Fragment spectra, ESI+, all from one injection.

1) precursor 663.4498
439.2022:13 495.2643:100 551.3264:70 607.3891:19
Tentatively Tris(2,4-di-tert-butylphenyl)phosphate, CC(C)(C)c1ccc(OP(=O)(Oc2ccc(C(C)(C)C)cc2C(C)(C)C)Oc2ccc(C(C)(C)C)cc2C(C)(C)C)c(C(C)(C)C)c1 (C42H63O4P, [M+H]+). Likely class: Organic phosphoric acids and derivatives. (p = 0.54). Eluted at 4779 s.
Candidates for C42H63O4P [M+H]+, with the chance of each: Tris(2,4-di-tert-butylphenyl)phosphate, CC(C)(C)c1ccc(OP(=O)(Oc2ccc(C(C)(C)C)cc2C(C)(C)C)Oc2ccc(C(C)(C)C)cc2C(C)(C)C)c(C(C)(C)C)c1 (0.54); tris(3,5-ditert-butylphenyl) phosphate, CC(C)(C)c1cc(OP(=O)(Oc2cc(C(C)(C)C)cc(C(C)(C)C)c2)Oc2cc(C(C)(C)C)cc(C(C)(C)C)c2)cc(C(C)(C)C)c1 (0.04); something else (0.42)
Annotated peaks: 439.2022 C26H32O4P+; 495.2643 C30H40O4P+; 551.3264 C34H48O4P+; 607.3891 C38H56O4P+

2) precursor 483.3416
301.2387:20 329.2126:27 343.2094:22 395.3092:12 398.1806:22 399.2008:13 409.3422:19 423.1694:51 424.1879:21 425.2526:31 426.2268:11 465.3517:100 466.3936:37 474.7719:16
The ion is C29H48NaO4+. This scan alone may not settle the call. Eluted at 4782 s.

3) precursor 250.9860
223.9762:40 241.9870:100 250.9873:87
Likely inorganic or metal-containing ion. (p = 0.80). Eluted at 4782 s.

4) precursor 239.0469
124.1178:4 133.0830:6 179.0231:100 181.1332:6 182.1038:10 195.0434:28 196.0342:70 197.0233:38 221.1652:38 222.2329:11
Likely metal adduct ion. (p = 0.53). Eluted at 4784 s.

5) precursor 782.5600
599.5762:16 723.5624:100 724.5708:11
Lipid PC 34:1 (C42H82NO8P, [M+Na]+); chains and positions are not fixed. This scan alone may not settle the call. (p = 0.90). Eluted at 4786 s.
Annotated peaks: 599.5762 C41H75O2+; 723.5624 C41H81NaO6P+

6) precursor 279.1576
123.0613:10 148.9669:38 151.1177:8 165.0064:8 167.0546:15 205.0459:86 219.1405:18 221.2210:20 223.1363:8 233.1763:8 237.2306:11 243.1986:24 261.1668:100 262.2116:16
The ion is C16H23O4+. This scan alone may not settle the call. Some main peaks are unassigned, so the spectrum may be mixed. Eluted at 4789 s.

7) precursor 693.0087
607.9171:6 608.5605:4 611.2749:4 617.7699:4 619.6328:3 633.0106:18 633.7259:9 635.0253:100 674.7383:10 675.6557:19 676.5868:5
Likely inorganic or metal-containing ion. This scan alone may not settle the call. (p = 0.78). Eluted at 4792 s.

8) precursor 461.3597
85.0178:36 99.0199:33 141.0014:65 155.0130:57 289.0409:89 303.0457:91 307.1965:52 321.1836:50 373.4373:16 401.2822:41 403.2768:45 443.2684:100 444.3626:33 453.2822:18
Tentative composition C29H49O4+. This scan alone may not settle the call. Some main peaks are unassigned, so the spectrum may be mixed. Eluted at 4795 s.

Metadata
Organism or sample type: Homo sapiens
Acquired on: LTQ Orbitrap Velos
This injection: treatment: MERS-CoV delta16 mutant infection; material: Calu-3 2B4 cells; time: 3 hours; method: lipidomics, positive mode
Project: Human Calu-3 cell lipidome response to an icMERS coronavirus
